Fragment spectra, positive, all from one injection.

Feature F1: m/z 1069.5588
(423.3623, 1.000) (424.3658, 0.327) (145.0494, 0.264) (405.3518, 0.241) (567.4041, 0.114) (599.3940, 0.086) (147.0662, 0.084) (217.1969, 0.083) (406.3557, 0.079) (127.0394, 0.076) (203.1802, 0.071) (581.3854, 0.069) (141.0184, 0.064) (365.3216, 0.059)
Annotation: [M+H]+ of C54H84O21; probably Soyasaponin bg, CC1=C(O)C(=O)CC(OC2CC(C)(C)CC3C4=CCC5C6(C)CCC(OC7OC(C(=O)O)C(O)C(O)C7OC7OC(CO)C(O)C(O)C7OC7OC(C)C(O)C(O)C7O)C(C)(CO)C6CCC5(C)C4(C)CCC23C)O1 or a near isomer. Estimated probability 0.72. Retention 5.6 min.
Peak assignments: 127.0394 C6H7O3+; 141.0184 C6H5O4+; 145.0494 C6H9O4+; 147.0662 C6H11O4+; 203.1802 C15H23+; 365.3216 C27H41+; 405.3518 C30H45+; 423.3623 C30H47O+; 599.3940 C36H55O7+
Ranked candidates for C54H84O21 [M+H]+: Soyasaponin bg, CC1=C(O)C(=O)CC(OC2CC(C)(C)CC3C4=CCC5C6(C)CCC(OC7OC(C(=O)O)C(O)C(O)C7OC7OC(CO)C(O)C(O)C7OC7OC(C)C(O)C(O)C7O)C(C)(CO)C6CCC5(C)C4(C)CCC23C)O1: 0.72; other: 0.28

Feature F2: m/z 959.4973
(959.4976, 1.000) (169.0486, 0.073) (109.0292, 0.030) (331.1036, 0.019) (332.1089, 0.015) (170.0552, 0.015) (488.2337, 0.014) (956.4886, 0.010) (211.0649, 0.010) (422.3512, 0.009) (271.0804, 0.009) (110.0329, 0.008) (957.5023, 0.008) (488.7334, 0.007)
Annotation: Best ion formula, uncertain: C49H76NaO17+. A better scan would help confirm this. Retention 6.6 min.

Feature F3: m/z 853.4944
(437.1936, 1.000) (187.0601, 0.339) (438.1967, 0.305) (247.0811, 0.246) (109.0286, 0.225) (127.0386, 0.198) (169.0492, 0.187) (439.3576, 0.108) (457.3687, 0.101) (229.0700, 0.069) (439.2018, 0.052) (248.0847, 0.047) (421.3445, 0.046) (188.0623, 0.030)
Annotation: Ion C45H73O15+, likely [M+H]+ of C45H72O15; structure open. Likely class: Prenol lipids. Estimated probability 0.82. Retention 5.8 min.
Peak assignments: 109.0286 C6H5O2+; 127.0386 C6H7O3+; 169.0492 C8H9O4+; 187.0601 C8H11O5+; 247.0811 C10H15O7+; 439.3576 C30H47O2+; 457.3687 C30H49O3+

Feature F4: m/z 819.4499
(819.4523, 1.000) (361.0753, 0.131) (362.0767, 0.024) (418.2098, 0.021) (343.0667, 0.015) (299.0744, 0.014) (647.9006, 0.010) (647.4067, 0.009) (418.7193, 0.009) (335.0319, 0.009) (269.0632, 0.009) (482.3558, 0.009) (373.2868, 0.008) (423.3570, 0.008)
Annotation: Tentatively Soyasaponin III, CC1(C)CC(O)C2(C)CCC3(C)C(=CCC4C5(C)CCC(OC6OC(C(=O)O)C(O)C(O)C6OC6OC(CO)C(O)C(O)C6O)C(C)(CO)C5CCC43C)C2C1 or a related isomer (C42H68O14, [M+Na]+). Likely class: Prenol lipids. Estimated probability 0.53. Retention 5.4 min.
Peak assignments: 269.0632 C10H14NaO7+; 299.0744 C11H16NaO8+; 343.0667 C14H15O10+; 361.0753 C12H18NaO11+; 819.4523 C42H68NaO14+ precursor
Ranked candidates for C42H68O14 [M+Na]+: Soyasaponin III, CC1(C)CC(O)C2(C)CCC3(C)C(=CCC4C5(C)CCC(OC6OC(C(=O)O)C(O)C(O)C6OC6OC(CO)C(O)C(O)C6O)C(C)(CO)C5CCC43C)C2C1: 0.53; CC1(C)CC2C3=CCC4C5(C)CCC(OC6OC(C(=O)O)C(O)C(O)C6OC6OC(CO)C(O)C(O)C6O)C(C)(CO)C5CCC4(C)C3(C)CCC2(C)CC1O: 0.06; CC1(C)CCC2(CO)C(O)CC3(C)C(=CCC4C5(C)CCC(OC6OC(C(=O)O)C(O)C(O)C6OC6OC(CO)C(O)C(O)C6O)C(C)(C)C5CCC43C)C2C1: 0.06; other: 0.35

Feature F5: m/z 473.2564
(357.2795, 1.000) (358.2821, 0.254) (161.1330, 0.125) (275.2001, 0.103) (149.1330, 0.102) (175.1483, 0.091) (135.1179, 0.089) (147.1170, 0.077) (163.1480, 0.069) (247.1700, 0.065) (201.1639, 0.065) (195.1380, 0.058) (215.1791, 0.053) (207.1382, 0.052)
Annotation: The ion is C24H41O7S+. Retention 5.2 min.

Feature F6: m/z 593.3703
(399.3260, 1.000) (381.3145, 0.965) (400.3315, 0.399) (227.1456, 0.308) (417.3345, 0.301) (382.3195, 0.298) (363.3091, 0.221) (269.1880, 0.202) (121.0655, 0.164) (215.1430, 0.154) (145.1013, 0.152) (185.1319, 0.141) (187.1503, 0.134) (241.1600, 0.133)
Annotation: Low-mass fragments fit 145.1013 C11H13+, 121.0655 C8H9O+. No formula scored well. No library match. Retention 5.9 min.

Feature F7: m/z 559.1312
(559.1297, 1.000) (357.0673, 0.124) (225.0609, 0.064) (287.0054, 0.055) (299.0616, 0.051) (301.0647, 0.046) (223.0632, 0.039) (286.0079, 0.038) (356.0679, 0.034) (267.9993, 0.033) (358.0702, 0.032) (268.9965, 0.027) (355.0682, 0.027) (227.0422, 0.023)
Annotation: Reads as siloxane background ion. A better scan would help confirm this. Estimated probability 0.93. Retention 8.4 min.

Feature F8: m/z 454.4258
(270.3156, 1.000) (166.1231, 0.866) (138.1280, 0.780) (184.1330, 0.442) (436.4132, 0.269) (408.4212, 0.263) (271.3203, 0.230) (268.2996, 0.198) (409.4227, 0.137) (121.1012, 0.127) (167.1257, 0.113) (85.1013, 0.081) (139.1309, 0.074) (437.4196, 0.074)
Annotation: Tentatively 10-(octadecylamino)-10-oxodecanoic acid, CCCCCCCCCCCCCCCCCCNC(=O)CCCCCCCCC(=O)O or a related isomer (C28H55NO3, [M+H]+). Likely class: Fatty Acyls. Estimated probability 0.69. Retention 9.2 min.
Peak assignments: 85.1013 C6H13+; 121.1012 C9H13+; 138.1280 C9H16N+; 166.1231 C10H16NO+; 184.1330 C10H18NO2+; 268.2996 C18H38N+; 270.3156 C18H40N+; 408.4212 C27H54NO+
Ranked candidates for C28H55NO3 [M+H]+: 10-(octadecylamino)-10-oxodecanoic acid, CCCCCCCCCCCCCCCCCCNC(=O)CCCCCCCCC(=O)O: 0.69; other: 0.31

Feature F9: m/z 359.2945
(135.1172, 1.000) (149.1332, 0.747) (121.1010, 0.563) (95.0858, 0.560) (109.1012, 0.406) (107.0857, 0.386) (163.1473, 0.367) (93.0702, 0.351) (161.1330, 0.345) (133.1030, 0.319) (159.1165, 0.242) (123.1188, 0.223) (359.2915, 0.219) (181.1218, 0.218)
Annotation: Tentatively Lithocholic acid, CC(CCC(=O)O)C1CCC2C3CCC4CC(O)CCC4(C)C3CCC12C (C24H40O3, [M+H-H2O]+). Likely class: Steroids and steroid derivatives. Estimated probability 0.60. Retention 6.9 min.
Peak assignments: 93.0702 C7H9+; 95.0858 C7H11+; 107.0857 C8H11+; 109.1012 C8H13+; 121.1010 C9H13+; 135.1172 C10H15+; 149.1332 C11H17+; 159.1165 C12H15+; 161.1330 C12H17+; 181.1218 C11H17O2+; 359.2915 C24H39O2+ precursor
Ranked candidates for C24H40O3 [M+H-H2O]+: Lithocholic acid, CC(CCC(=O)O)C1CCC2C3CCC4CC(O)CCC4(C)C3CCC12C: 0.60; CC(CCC(=O)O)C1CCC2C3CCC4CCCC(O)C4(C)C3CCC12C: 0.04; 7alpha-Hydroxy-5beta-cholan-24-oic Acid, CC(CCC(=O)O)C1CCC2C3C(O)CC4CCCCC4(C)C3CCC12C: 0.03; other: 0.33

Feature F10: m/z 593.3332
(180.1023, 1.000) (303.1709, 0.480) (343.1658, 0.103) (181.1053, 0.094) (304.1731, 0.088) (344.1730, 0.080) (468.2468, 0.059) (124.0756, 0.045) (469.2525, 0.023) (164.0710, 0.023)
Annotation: Tentatively Urobilinogen, CCC1=C(C)C(Cc2[nH]c(Cc3[nH]c(CC4NC(=O)C(C)=C4CC)c(C)c3CCC(=O)O)c(CCC(=O)O)c2C)NC1=O (C33H44N4O6, [M+H]+). Likely class: Tetrapyrroles and derivatives. Estimated probability 0.69. Retention 5.4 min.
Peak assignments: 124.0756 C7H10NO+; 180.1023 C10H14NO2+; 303.1709 C17H23N2O3+; 343.1658 C19H23N2O4+
Ranked candidates for C33H44N4O6 [M+H]+: Urobilinogen, CCC1=C(C)C(Cc2[nH]c(Cc3[nH]c(CC4NC(=O)C(C)=C4CC)c(C)c3CCC(=O)O)c(CCC(=O)O)c2C)NC1=O: 0.69; CCC1=C(C)C(Cc2[nH]c(Cc3[nH]c(CC4NC(=O)C(CC)=C4C)c(C)c3CCC(=O)O)c(CCC(=O)O)c2C)NC1=O: 0.06; other: 0.25

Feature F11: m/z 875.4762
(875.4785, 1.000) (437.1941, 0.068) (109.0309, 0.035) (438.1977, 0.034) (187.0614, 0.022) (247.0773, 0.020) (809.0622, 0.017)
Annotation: Best ion formula, uncertain: C45H72NaO15+. A better scan would help confirm this. Estimated probability 0.82. Retention 5.8 min.
Peak assignments: 437.1941 C24H30NaO6+; 875.4785 C45H72NaO15+ precursor

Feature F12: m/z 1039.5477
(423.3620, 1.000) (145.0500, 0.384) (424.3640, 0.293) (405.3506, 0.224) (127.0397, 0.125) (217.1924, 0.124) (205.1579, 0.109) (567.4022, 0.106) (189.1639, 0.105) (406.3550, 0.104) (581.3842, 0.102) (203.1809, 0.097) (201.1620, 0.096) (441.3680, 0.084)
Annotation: Tentatively 3-Rha(1-2)Ara(1-2)GluA-22-DDMP Soyasaponenol B (NMR), CC1=C(O)C(=O)CC(OC2CC(C)(C)CC3C4=CCC5C6(C)CCC(OC7OC(C(=O)O)C(O)C(O)C7OC7OCC(O)C(O)C7OC7OC(C)C(O)C(O)C7O)C(C)(CO)C6CCC5(C)C4(C)CCC23C)O1 or a related isomer (C53H82O20, [M+H]+). Likely class: Organooxygen compounds. This ion alone may not settle the call. Estimated probability 0.54. Retention 5.7 min.
Peak assignments: 127.0397 C6H7O3+; 145.0500 C6H9O4+; 189.1639 C14H21+; 405.3506 C30H45+; 423.3620 C30H47O+; 581.3842 C36H53O6+

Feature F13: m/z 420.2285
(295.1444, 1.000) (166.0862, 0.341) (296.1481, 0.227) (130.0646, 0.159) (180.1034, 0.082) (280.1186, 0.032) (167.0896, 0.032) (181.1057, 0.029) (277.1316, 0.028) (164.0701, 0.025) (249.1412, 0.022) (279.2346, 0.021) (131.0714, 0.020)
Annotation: Best ion formula, uncertain: C25H30N3O3+. This ion alone may not settle the call. Estimated probability 0.81. Retention 5.0 min.
Peak assignments: 130.0646 C9H8N+; 166.0862 C9H12NO2+; 295.1444 C18H19N2O2+

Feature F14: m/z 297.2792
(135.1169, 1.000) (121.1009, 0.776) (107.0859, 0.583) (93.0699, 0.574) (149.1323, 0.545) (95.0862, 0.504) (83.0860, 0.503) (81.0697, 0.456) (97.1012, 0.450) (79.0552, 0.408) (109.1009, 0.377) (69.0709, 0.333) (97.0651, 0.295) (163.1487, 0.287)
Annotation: Ion C19H37O2+, likely [M+H]+ of C19H36O2; structure open. Likely class: Fatty Acyls. Estimated probability 0.82. Retention 8.1 min.
Peak assignments: 69.0709 C5H9+; 79.0552 C6H7+; 81.0697 C6H9+; 83.0860 C6H11+; 93.0699 C7H9+; 95.0862 C7H11+; 97.0651 C6H9O+; 97.1012 C7H13+; 107.0859 C8H11+; 109.1009 C8H13+; 121.1009 C9H13+; 135.1169 C10H15+; 149.1323 C11H17+; 163.1487 C12H19+

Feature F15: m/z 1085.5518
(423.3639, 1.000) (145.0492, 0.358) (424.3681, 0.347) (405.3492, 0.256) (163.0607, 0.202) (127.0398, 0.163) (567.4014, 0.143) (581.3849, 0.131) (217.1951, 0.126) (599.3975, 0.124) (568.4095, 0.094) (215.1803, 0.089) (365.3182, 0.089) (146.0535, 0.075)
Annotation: Tentatively CC1=C(O)C(=O)CC(OC2CC(C)(C)CC3C4=CCC5C6(C)CCC(OC7OC(C(=O)O)C(O)C(O)C7OC7OC(CO)C(O)C(O)C7OC7OC(CO)C(O)C(O)C7O)C(C)(CO)C6CCC5(C)C4(C)CCC23C)O1 or a related isomer (C54H84O22, [M+H]+). Likely class: Prenol lipids. Estimated probability 0.69. Retention 5.5 min.
Peak assignments: 127.0398 C6H7O3+; 145.0492 C6H9O4+; 163.0607 C6H11O5+; 215.1803 C16H23+; 217.1951 C16H25+; 423.3639 C30H47O+; 599.3975 C36H55O7+
Ranked candidates for C54H84O22 [M+H]+: CC1=C(O)C(=O)CC(OC2CC(C)(C)CC3C4=CCC5C6(C)CCC(OC7OC(C(=O)O)C(O)C(O)C7OC7OC(CO)C(O)C(O)C7OC7OC(CO)C(O)C(O)C7O)C(C)(CO)C6CCC5(C)C4(C)CCC23C)O1: 0.69; CC1=C(O)C(=O)CC(OC23CCC(C)(C)CC2C2=CCC4C5(C)CCC(OC6OC(C(=O)O)C(O)C(O)C6OC6OC(CO)C(O)C(O)C6OC6OC(CO)C(O)C(O)C6O)C(C)(CO)C5CCC4(C)C2(C)CC3C)O1: 0.07; other: 0.24

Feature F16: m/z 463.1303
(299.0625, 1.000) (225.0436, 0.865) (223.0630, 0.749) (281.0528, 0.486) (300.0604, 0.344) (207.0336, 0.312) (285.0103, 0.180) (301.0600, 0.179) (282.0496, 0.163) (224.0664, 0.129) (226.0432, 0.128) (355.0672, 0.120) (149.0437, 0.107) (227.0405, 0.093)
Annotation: No formula scored well. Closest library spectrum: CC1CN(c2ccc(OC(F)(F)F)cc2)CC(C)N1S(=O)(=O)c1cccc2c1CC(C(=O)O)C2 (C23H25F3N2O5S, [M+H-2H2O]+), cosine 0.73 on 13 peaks; too weak to name it. Retention 7.7 min.

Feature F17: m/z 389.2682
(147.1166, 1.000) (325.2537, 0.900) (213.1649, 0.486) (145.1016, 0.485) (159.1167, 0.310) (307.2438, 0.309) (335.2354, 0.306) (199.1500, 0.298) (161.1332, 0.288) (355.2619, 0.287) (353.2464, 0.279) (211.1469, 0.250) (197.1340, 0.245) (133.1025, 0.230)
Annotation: Tentatively 3,12-Diketocholanic acid, CC(CCC(=O)O)C1CCC2C3CCC4CC(=O)CCC4(C)C3CC(=O)C12C (C24H36O4, [M+H]+). Likely class: Steroids and steroid derivatives. Estimated probability 0.67. Retention 5.7 min.
Peak assignments: 145.1016 C11H13+; 147.1166 C11H15+; 159.1167 C12H15+; 161.1332 C12H17+; 213.1649 C16H21+; 325.2537 C23H33O+
Ranked candidates for C24H36O4 [M+H]+: 3,12-Diketocholanic acid, CC(CCC(=O)O)C1CCC2C3CCC4CC(=O)CCC4(C)C3CC(=O)C12C: 0.67; 7,12-Dioxo-5beta-cholan-24-oic acid, CC(CCC(=O)O)C1CCC2C3C(=O)CC4CCCCC4(C)C3CC(=O)C12C: 0.03; other: 0.30

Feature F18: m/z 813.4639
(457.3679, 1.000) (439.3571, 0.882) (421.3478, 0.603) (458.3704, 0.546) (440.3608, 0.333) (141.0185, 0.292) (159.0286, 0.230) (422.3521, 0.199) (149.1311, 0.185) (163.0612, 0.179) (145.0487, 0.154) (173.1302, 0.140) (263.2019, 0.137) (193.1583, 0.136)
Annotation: Tentatively Kudzusaponin SA1, CC1(C)CC2C3=CCC4C5(C)CCC(OC6OC(C(=O)O)C(O)C(O)C6OC6OC(CO)C(O)C(O)C6O)C(C)(CO)C5CCC4(C)C3(C)CCC2(C)C(O)C1O or a related isomer (C42H68O15, [M+H]+). Estimated probability 0.52. Retention 5.0 min.
Peak assignments: 141.0185 C6H5O4+; 159.0286 C6H7O5+; 163.0612 C6H11O5+; 193.1583 C13H21O+; 263.2019 C17H27O2+; 421.3478 C30H45O+; 439.3571 C30H47O2+; 457.3679 C30H49O3+
Ranked candidates for C42H68O15 [M+H]+: Kudzusaponin SA1, CC1(C)CC2C3=CCC4C5(C)CCC(OC6OC(C(=O)O)C(O)C(O)C6OC6OC(CO)C(O)C(O)C6O)C(C)(CO)C5CCC4(C)C3(C)CCC2(C)C(O)C1O: 0.35; CC1(CO)CCC2(CO)C(O)CC3(C)C(=CCC4C5(C)CCC(OC6OC(C(=O)O)C(O)C(OC7OC(CO)C(O)C(O)C7O)C6O)C(C)(C)C5CCC43C)C2C1: 0.04; CC1(CO)CC(O)C2(C)CCC3(C)C(=CCC4C5(C)CCC(OC6OC(C(=O)O)C(O)C(O)C6OC6OC(CO)C(O)C(O)C6O)C(C)(CO)C5CCC43C)C2C1: 0.04; other: 0.57

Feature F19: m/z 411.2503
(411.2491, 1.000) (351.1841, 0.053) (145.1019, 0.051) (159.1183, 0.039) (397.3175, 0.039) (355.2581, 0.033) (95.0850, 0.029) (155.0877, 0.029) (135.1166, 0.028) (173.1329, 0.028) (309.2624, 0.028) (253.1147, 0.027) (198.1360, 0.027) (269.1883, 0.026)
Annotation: Best ion formula, uncertain: C24H36NaO4+. Retention 5.7 min.

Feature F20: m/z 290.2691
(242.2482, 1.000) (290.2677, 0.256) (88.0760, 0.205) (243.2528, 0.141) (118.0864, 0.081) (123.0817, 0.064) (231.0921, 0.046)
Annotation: Best ion formula, uncertain: C16H36NO3+. Estimated probability 0.50. Retention 5.3 min.
Peak assignments: 88.0760 C4H10NO+; 118.0864 C5H12NO2+; 242.2482 C15H32NO+; 290.2677 C16H36NO3+ precursor
Ranked candidates for C16H36NO3 [M]+: dodecyl-hydroxy-bis(2-hydroxyethyl)azanium, CCCCCCCCCCCC[N+](O)(CCO)CCO: 0.43; other: 0.57

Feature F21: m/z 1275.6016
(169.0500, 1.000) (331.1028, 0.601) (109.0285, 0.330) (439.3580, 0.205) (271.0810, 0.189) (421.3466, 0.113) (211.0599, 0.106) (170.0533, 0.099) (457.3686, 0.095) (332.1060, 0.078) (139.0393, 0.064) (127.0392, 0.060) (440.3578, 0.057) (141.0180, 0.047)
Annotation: [M+H]+ of C61H94O28; probably Soyasaponin Af, CC(=O)OCC1OC(OC2C(O)COC(OC3C(O)C(C)(C)CC4C5=CCC6C7(C)CCC(OC8OC(C(=O)O)C(O)C(O)C8OC8OC(CO)C(O)C(O)C8O)C(C)(CO)C7CCC6(C)C5(C)CCC43C)C2O)C(OC(C)=O)C(OC(C)=O)C1OC(C)=O or a near isomer. Likely class: Organooxygen compounds. Estimated probability 0.78. Retention 5.0 min.
Peak assignments: 109.0285 C6H5O2+; 127.0392 C6H7O3+; 139.0393 C7H7O3+; 141.0180 C6H5O4+; 169.0500 C8H9O4+; 211.0599 C10H11O5+; 271.0810 C12H15O7+; 331.1028 C14H19O9+; 421.3466 C30H45O+; 439.3580 C30H47O2+; 457.3686 C30H49O3+
Ranked candidates for C61H94O28 [M+H]+: Soyasaponin Af, CC(=O)OCC1OC(OC2C(O)COC(OC3C(O)C(C)(C)CC4C5=CCC6C7(C)CCC(OC8OC(C(=O)O)C(O)C(O)C8OC8OC(CO)C(O)C(O)C8O)C(C)(CO)C7CCC6(C)C5(C)CCC43C)C2O)C(OC(C)=O)C(OC(C)=O)C1OC(C)=O: 0.78; other: 0.22

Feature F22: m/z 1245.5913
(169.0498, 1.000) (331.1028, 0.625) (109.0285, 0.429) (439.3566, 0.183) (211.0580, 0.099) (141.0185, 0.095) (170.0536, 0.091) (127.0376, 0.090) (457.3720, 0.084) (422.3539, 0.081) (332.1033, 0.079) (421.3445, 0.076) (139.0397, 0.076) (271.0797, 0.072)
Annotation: Tentatively Soyasaponin Ah, CC(=O)OCC1OC(OC2C(O)COC(OC3C(O)C(C)(C)CC4C5=CCC6C7(C)CCC(OC8OC(C(=O)O)C(O)C(O)C8OC8OCC(O)C(O)C8O)C(C)(CO)C7CCC6(C)C5(C)CCC43C)C2O)C(OC(C)=O)C(OC(C)=O)C1OC(C)=O or a related isomer (C60H92O27, [M+H]+). Likely class: Prenol lipids. Estimated probability 0.69. Retention 5.1 min.
Peak assignments: 109.0285 C6H5O2+; 139.0397 C7H7O3+; 141.0185 C6H5O4+; 169.0498 C8H9O4+; 331.1028 C14H19O9+; 439.3566 C30H47O2+
Ranked candidates for C60H92O27 [M+H]+: Soyasaponin Ah, CC(=O)OCC1OC(OC2C(O)COC(OC3C(O)C(C)(C)CC4C5=CCC6C7(C)CCC(OC8OC(C(=O)O)C(O)C(O)C8OC8OCC(O)C(O)C8O)C(C)(CO)C7CCC6(C)C5(C)CCC43C)C2O)C(OC(C)=O)C(OC(C)=O)C1OC(C)=O: 0.69; other: 0.31

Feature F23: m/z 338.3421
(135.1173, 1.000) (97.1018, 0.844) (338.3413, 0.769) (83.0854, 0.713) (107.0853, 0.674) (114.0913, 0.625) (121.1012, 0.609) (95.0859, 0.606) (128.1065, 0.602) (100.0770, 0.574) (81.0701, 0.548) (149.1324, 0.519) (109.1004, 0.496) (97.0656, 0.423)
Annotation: Ion C22H44NO+, likely [M+H]+ of C22H43NO; structure open. Likely class: Fatty Acyls. Estimated probability 0.96. Retention 9.2 min.
Peak assignments: 81.0701 C6H9+; 83.0854 C6H11+; 95.0859 C7H11+; 97.0656 C6H9O+; 97.1018 C7H13+; 107.0853 C8H11+; 109.1004 C8H13+; 114.0913 C6H12NO+; 121.1012 C9H13+; 128.1065 C7H14NO+; 135.1173 C10H15+; 149.1324 C11H17+; 338.3413 C22H44NO+ precursor

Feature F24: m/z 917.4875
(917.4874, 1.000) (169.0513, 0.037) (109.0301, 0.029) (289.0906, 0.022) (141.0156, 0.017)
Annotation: Best ion formula, uncertain: C47H74NaO16+. A better scan would help confirm this. Retention 6.2 min.

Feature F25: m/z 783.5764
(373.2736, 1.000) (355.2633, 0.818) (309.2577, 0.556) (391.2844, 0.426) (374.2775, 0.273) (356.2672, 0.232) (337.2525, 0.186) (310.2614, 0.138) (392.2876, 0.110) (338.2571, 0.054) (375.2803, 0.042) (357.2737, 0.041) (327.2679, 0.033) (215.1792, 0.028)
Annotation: Tentatively CC(CCC(=O)O)C1CCC2C3C(O)CC4CC(OC(=O)CCC(C)C5CCC6C7C(O)CC8CC(O)CCC8(C)C7CC(O)C56C)CCC4(C)C3CCC12C or a related isomer (C48H78O8, [M+H]+). A better scan would help confirm this. Estimated probability 0.50. Retention 5.7 min.
Peak assignments: 309.2577 C23H33+; 337.2525 C24H33O+; 355.2633 C24H35O2+; 373.2736 C24H37O3+; 391.2844 C24H39O4+
Ranked candidates for C48H78O8 [M+H]+: CC(CCC(=O)O)C1CCC2C3C(O)CC4CC(OC(=O)CCC(C)C5CCC6C7C(O)CC8CC(O)CCC8(C)C7CC(O)C56C)CCC4(C)C3CCC12C: 0.27; CC(CCC(=O)OC1CCC2(C)C(C1)CC(O)C1C2CC(O)C2(C)C(C(C)CCC(=O)O)CCC12)C1CCC2C3CCC4CC(O)CCC4(C)C3CC(O)C12C: 0.07; CC(CCC(=O)OC1CCC2(C)C(C1)CC(O)C1C2CC(O)C2(C)C(C(C)CCC(=O)O)CCC12)C1CCC2C3C(O)CC4CC(O)CCC4(C)C3CCC12C: 0.05; other: 0.61

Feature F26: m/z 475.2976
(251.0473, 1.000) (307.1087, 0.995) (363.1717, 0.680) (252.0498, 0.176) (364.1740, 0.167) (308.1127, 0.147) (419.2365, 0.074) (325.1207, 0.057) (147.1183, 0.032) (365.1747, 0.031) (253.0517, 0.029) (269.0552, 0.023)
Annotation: Ion C28H44O4P+, likely [M+H]+ of C28H43O4P; structure open. Likely class: Organic phosphoric acids and derivatives. Estimated probability 0.90. Retention 8.2 min.
Peak assignments: 251.0473 C12H12O4P+; 307.1087 C16H20O4P+; 363.1717 C20H28O4P+; 419.2365 C24H36O4P+
Ranked candidates for C28H43O4P [M+H]+: bis(2,4-ditert-butylphenyl) hydrogen phosphate, CC(C)(C)c1ccc(OP(=O)(O)Oc2ccc(C(C)(C)C)cc2C(C)(C)C)c(C(C)(C)C)c1: 0.30; bis(2,6-ditert-butylphenyl) hydrogen phosphate, CC(C)(C)c1cccc(C(C)(C)C)c1OP(=O)(O)Oc1c(C(C)(C)C)cccc1C(C)(C)C: 0.07; CC(C)(C)CC(C)(C)c1ccc(OP(=O)(O)Oc2ccc(C(C)(C)CC(C)(C)C)cc2)cc1: 0.04; bis(3,5-ditert-butylphenyl) hydrogen phosphate, CC(C)(C)c1cc(OP(=O)(O)Oc2cc(C(C)(C)C)cc(C(C)(C)C)c2)cc(C(C)(C)C)c1: 0.03; other: 0.56

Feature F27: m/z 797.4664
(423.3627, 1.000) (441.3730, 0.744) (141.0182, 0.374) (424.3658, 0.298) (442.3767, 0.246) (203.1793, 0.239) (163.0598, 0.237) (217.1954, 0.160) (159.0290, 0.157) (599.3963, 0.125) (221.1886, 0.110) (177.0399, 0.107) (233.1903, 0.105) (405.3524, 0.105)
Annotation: Tentatively Soyasaponin III, CC1(C)CC(O)C2(C)CCC3(C)C(=CCC4C5(C)CCC(OC6OC(C(=O)O)C(O)C(O)C6OC6OC(CO)C(O)C(O)C6O)C(C)(CO)C5CCC43C)C2C1 or a related isomer (C42H68O14, [M+H]+). Likely class: Prenol lipids. Estimated probability 0.69. Retention 5.4 min.
Peak assignments: 141.0182 C6H5O4+; 159.0290 C6H7O5+; 163.0598 C6H11O5+; 177.0399 C6H9O6+; 203.1793 C15H23+; 217.1954 C16H25+; 233.1903 C16H25O+; 405.3524 C30H45+; 423.3627 C30H47O+; 441.3730 C30H49O2+; 599.3963 C36H55O7+
Ranked candidates for C42H68O14 [M+H]+: Soyasaponin III, CC1(C)CC(O)C2(C)CCC3(C)C(=CCC4C5(C)CCC(OC6OC(C(=O)O)C(O)C(O)C6OC6OC(CO)C(O)C(O)C6O)C(C)(CO)C5CCC43C)C2C1: 0.69; CC1(C)CC2C3=CCC4C5(C)CCC(OC6OC(C(=O)O)C(O)C(O)C6OC6OC(CO)C(O)C(O)C6O)C(C)(CO)C5CCC4(C)C3(C)CCC2(C)CC1O: 0.07; other: 0.24

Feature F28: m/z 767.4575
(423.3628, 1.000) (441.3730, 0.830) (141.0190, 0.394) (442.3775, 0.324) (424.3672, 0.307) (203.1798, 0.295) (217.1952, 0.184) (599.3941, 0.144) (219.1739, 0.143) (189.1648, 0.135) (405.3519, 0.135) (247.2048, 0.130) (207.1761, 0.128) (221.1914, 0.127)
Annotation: [M+H]+ of C41H66O13; probably Soyasaponin IV, CC1(C)CC(O)C2(C)CCC3(C)C(=CCC4C5(C)CCC(OC6OC(C(=O)O)C(O)C(O)C6OC6OCC(O)C(O)C6O)C(C)(CO)C5CCC43C)C2C1 or a near isomer. Estimated probability 0.85. Retention 5.4 min.
Peak assignments: 141.0190 C6H5O4+; 189.1648 C14H21+; 203.1798 C15H23+; 217.1952 C16H25+; 219.1739 C15H23O+; 405.3519 C30H45+; 423.3628 C30H47O+; 441.3730 C30H49O2+; 599.3941 C36H55O7+
Ranked candidates for C41H66O13 [M+H]+: Soyasaponin IV, CC1(C)CC(O)C2(C)CCC3(C)C(=CCC4C5(C)CCC(OC6OC(C(=O)O)C(O)C(O)C6OC6OCC(O)C(O)C6O)C(C)(CO)C5CCC43C)C2C1: 0.31; CC1(C)CC(O)C2(C)CCC3(C)C(=CCC4C5(C)CCC(OC6OC(C(=O)O)C(O)C(O)C6OC6OC(CO)C(O)C6O)C(C)(CO)C5CCC43C)C2C1: 0.05; other: 0.64

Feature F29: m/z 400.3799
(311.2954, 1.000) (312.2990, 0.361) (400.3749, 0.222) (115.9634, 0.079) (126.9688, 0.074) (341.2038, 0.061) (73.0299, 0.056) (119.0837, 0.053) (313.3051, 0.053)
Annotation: The ion is C24H50NO3+. A better scan would help confirm this. Estimated probability 0.97. Retention 7.6 min.
Peak assignments: 311.2954 C20H39O2+; 400.3749 C24H50NO3+ precursor

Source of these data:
Organism: Acinonyx jubatus
Instrument: maXis
Preparation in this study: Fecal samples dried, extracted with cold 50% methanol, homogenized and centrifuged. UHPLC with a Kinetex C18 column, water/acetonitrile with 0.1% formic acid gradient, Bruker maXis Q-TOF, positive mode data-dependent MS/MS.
This injection: treatment: beef-only diet; method: C18 UHPLC, maXis Q-TOF, positive mode; extract: 50% methanol; material: feces
Dataset: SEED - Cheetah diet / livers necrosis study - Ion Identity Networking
